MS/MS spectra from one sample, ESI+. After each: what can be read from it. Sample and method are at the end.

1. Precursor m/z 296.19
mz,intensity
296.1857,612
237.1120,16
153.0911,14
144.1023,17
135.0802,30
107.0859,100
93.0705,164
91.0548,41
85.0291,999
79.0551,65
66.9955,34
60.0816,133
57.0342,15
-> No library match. No confident formula. Elutes at 159 s.

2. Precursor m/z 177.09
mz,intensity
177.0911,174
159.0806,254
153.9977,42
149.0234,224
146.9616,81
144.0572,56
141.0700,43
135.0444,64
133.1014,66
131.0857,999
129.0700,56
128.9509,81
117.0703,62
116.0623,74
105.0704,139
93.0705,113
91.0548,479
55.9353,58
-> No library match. No confident formula. Elutes at 195 s.

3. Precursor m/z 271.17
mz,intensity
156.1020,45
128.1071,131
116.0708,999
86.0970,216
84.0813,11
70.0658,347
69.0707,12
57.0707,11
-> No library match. No confident formula. Elutes at 137 s.

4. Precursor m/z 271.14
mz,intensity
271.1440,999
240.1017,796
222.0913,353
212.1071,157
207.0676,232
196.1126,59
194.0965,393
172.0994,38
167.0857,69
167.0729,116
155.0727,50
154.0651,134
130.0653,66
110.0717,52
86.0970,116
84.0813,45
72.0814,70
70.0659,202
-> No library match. No confident formula. Elutes at 110 s.

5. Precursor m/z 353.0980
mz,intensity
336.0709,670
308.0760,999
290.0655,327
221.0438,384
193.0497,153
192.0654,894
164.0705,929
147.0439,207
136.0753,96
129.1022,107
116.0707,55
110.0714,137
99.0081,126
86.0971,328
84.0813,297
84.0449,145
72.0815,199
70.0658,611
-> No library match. No confident formula. Elutes at 110 s.

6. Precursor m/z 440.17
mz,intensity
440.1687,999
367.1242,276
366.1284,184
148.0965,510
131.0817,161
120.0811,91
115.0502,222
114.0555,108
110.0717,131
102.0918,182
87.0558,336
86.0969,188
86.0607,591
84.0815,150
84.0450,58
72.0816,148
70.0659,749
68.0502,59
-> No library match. No confident formula. Elutes at 120 s.

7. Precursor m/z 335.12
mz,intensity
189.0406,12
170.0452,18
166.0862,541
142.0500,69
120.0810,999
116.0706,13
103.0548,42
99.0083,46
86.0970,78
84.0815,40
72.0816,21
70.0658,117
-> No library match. No confident formula. Elutes at 138 s.

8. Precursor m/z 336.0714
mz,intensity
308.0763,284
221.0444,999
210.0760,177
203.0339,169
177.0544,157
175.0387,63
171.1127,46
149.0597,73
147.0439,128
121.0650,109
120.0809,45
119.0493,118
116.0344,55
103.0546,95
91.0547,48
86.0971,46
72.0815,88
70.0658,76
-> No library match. No confident formula. Elutes at 120 s.

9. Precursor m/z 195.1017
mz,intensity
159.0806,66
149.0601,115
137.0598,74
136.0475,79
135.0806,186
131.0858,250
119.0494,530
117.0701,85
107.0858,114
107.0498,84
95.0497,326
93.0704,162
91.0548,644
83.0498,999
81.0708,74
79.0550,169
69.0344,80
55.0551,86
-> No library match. No confident formula. Elutes at 150 s.

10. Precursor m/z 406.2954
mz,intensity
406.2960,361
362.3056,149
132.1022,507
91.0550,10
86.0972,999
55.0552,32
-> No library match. No confident formula. Elutes at 239 s.

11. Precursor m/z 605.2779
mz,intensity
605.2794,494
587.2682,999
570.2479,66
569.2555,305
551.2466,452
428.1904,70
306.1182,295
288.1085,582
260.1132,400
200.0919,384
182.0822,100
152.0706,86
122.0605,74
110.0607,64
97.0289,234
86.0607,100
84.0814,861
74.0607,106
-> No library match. No confident formula. Elutes at 31 s.

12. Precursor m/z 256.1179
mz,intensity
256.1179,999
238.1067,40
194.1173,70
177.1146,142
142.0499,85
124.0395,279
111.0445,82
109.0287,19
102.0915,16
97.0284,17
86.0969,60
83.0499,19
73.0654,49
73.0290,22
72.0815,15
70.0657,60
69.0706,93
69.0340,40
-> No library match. No confident formula. Elutes at 132 s.

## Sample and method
Acquired on: Q Exactive Plus
Preparation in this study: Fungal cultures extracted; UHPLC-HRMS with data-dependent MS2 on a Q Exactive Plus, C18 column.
Run type: medium control
Method: UHPLC-HRMS ddMS2 C18 Q Exactive Plus
Data set: environmental fungi dataset 01
